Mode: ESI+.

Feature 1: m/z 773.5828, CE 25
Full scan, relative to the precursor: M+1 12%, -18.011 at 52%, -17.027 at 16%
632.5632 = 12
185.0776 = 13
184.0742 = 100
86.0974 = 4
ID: Best ion formula, uncertain: C42H82N2O8P+. Another ion of the same compound would help confirm this. Eluted at 11.1 min.
Peak assignments: 184.0742 C5H15NO4P+

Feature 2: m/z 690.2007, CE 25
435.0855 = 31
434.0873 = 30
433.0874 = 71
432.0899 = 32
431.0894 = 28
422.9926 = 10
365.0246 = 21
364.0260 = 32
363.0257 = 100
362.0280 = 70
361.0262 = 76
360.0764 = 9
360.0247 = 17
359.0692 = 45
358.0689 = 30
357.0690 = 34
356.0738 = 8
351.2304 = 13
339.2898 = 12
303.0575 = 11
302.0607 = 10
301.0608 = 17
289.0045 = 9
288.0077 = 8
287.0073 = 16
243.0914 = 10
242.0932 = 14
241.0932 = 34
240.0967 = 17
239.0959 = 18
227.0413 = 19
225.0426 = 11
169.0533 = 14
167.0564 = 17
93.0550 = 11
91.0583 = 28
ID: Small ions: 93.0550 C3H9O3+. Eluted at 11.1 min.

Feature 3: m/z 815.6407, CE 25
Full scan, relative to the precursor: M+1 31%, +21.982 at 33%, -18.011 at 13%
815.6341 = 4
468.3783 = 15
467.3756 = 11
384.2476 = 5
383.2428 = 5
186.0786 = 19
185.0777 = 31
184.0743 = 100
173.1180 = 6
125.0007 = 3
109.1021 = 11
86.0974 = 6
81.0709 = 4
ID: Small ions: 109.1021 C8H13+, 86.0974 C5H12N+. Eluted at 11.1 min.

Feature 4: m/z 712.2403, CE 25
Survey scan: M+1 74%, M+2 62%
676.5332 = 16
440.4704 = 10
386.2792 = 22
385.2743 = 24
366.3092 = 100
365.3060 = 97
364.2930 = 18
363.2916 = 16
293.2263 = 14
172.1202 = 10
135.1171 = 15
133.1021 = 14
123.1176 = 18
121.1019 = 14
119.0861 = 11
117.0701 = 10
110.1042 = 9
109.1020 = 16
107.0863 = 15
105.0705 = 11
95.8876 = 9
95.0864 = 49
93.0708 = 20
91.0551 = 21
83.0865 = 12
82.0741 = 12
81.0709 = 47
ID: Small ions: 172.1202 C6H14N5O+, 133.1021 C10H13+, 123.1176 C9H15+, 119.0861 C9H11+, 109.1020 C8H13+, 107.0863 C8H11+, 105.0705 C8H9+, 95.0864 C7H11+, 93.0708 C7H9+, 91.0551 C7H7+, 83.0865 C6H11+, 81.0709 C6H9+. Commonly read as 91.0551 (benzyl or tropylium), though other structures fit. Eluted at 11.1 min.

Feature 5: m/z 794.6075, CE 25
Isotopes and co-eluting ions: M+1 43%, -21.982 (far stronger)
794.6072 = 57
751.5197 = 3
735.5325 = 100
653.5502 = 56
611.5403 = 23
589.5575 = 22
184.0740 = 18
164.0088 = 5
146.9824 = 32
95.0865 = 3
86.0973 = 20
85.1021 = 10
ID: The ion is C44H86NNaO7P+. Likely class: Glycerophospholipids. Eluted at 11.2 min.
Peak assignments: 85.1021 C6H13+; 86.0973 C5H12N+; 146.9824 C2H5NaO4P+; 164.0088 C2H8NNaO4P+; 589.5575 C37H74NaO3+; 611.5403 C39H72NaO3+; 794.6072 C44H86NNaO7P+ (precursor)

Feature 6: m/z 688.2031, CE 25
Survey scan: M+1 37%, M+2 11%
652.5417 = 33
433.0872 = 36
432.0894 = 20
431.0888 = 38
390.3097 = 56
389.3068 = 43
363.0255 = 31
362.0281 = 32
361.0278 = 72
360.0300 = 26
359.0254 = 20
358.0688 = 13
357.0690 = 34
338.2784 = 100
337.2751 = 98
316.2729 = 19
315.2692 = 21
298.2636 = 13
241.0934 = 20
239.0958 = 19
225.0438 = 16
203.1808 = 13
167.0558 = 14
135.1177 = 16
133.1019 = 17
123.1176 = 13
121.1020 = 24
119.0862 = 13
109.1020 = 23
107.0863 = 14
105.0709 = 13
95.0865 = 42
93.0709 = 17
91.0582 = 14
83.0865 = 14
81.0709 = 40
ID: Small ions: 135.1177 C10H15+, 133.1019 C10H13+, 123.1176 C9H15+, 119.0862 C9H11+, 109.1020 C8H13+, 107.0863 C8H11+, 105.0709 C8H9+, 95.0865 C7H11+, 93.0709 C7H9+, 83.0865 C6H11+, 81.0709 C6H9+. Eluted at 11.2 min.

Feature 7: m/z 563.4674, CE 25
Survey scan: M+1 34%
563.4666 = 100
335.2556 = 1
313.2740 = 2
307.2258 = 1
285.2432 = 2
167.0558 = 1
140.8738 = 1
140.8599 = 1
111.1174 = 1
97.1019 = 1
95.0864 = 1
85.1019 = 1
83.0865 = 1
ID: Best ion formula, uncertain: C33H64NaO5+. Eluted at 11.2 min.

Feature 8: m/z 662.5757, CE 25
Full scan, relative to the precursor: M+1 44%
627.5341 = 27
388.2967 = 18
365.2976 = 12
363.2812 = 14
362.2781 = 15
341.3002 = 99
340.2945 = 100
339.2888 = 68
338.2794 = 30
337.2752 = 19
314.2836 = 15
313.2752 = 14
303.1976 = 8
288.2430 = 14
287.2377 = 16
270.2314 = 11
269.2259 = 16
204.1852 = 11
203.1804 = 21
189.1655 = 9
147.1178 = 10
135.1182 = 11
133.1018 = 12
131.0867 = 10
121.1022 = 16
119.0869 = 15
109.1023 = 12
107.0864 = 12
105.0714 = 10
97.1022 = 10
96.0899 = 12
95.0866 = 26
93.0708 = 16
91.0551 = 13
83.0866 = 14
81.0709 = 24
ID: The ion is C41H76NO5+. Eluted at 11.3 min.

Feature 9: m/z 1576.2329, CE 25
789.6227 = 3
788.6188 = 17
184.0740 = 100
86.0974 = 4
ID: Lipid PC 36:1 (C44H86NO8P, [2M+H]+); chains and positions are not fixed. Another ion of the same compound would help confirm this. Eluted at 11.3 min.
Peak assignments: 86.0974 C5H12N+; 184.0740 C5H15NO4P+

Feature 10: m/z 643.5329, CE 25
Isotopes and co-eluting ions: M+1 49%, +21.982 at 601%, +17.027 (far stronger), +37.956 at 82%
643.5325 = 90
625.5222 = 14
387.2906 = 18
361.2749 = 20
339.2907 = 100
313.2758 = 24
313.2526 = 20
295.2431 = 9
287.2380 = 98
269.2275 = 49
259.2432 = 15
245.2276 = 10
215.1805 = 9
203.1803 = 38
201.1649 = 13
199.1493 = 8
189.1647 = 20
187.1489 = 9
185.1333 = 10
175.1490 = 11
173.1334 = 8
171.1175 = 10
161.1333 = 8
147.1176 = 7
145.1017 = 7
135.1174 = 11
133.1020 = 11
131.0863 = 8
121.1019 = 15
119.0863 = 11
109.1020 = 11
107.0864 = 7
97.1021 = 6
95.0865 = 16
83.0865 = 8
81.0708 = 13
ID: The ion is C41H71O5+. Likely class: Glycerolipids. Eluted at 11.3 min.
Peak assignments: 81.0708 C6H9+; 83.0865 C6H11+; 95.0865 C7H11+; 97.1021 C7H13+; 107.0864 C8H11+; 109.1020 C8H13+; 119.0863 C9H11+; 131.0863 C10H11+; 133.1020 C10H13+; 135.1174 C10H15+; 145.1017 C11H13+; 147.1176 C11H15+; 161.1333 C12H17+; 171.1175 C13H15+; 173.1334 C13H17+; 175.1490 C13H19+; 185.1333 C14H17+; 187.1489 C14H19+; 189.1647 C14H21+; 199.1493 C15H19+; 201.1649 C15H21+; 203.1803 C15H23+; 215.1805 C16H23+; 245.2276 C18H29+; 259.2432 C19H31+; 269.2275 C20H29+; 313.2758 C19H37O3+; 625.5222 C41H69O4+ (H2O lost); 643.5325 C41H71O5+ (precursor)

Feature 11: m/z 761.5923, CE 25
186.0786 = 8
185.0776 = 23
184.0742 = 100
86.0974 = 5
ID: Probably PC 34:1, C42H82NO8P, as [M+H]+. What was isolated is the M+1 isotope of that ion. The spectrum may be mixed. Eluted at 11.3 min.

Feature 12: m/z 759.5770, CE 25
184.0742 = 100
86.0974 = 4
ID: Probably PC 34:2, C42H80NO8P, as [M+H]+. What was isolated is the M+1 isotope of that ion. The spectrum may be mixed. Eluted at 11.3 min.

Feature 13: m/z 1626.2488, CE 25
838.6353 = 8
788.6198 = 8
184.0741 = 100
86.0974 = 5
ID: Probably PC 37:1, C45H88NO8P, as [2M+Na]+. Another ion of the same compound would help confirm this. Eluted at 11.4 min.
Peak assignments: 86.0974 C5H12N+

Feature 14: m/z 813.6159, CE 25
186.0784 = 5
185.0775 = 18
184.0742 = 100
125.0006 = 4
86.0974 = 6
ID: A weak lead: PE 40:4, C45H82NO8P, [M+NH4]+. Another ion of the same compound would help confirm this. The spectrum may be mixed. Eluted at 11.4 min.
Peak assignments: 86.0974 C5H12N+; 184.0742 C5H15NO4P+

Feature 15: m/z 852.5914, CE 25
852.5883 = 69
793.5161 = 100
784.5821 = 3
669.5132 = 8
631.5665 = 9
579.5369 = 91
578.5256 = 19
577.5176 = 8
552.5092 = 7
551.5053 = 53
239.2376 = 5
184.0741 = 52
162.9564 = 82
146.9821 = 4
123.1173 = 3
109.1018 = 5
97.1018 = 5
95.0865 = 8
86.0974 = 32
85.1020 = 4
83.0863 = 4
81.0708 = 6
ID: Small ions: 109.1018 C8H13+, 95.0865 C7H11+, 86.0974 C5H12N+, 81.0708 C6H9+. The spectrum may be mixed. Eluted at 11.5 min.

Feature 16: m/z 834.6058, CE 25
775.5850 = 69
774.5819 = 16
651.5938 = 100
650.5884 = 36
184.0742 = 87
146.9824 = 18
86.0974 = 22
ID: Probably PC 40:6, C48H84NO8P, as [M+H]+. A better scan would help confirm this. The spectrum may be mixed. Eluted at 11.5 min.
Peak assignments: 86.0974 C5H12N+; 184.0742 C5H15NO4P+

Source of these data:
Instrument: Thermo Q Exactive Plus Orbitrap
Study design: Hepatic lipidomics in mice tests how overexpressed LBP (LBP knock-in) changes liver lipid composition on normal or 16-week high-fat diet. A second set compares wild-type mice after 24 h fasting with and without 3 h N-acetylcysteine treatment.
This injection: run type: pooled QC; method: positive mode, reversed phase C18; material: Liver; chromatography: Reversed phase; ACQUITY UPLC CSH C18 (100 x 2.1mm,1.7um)
Study: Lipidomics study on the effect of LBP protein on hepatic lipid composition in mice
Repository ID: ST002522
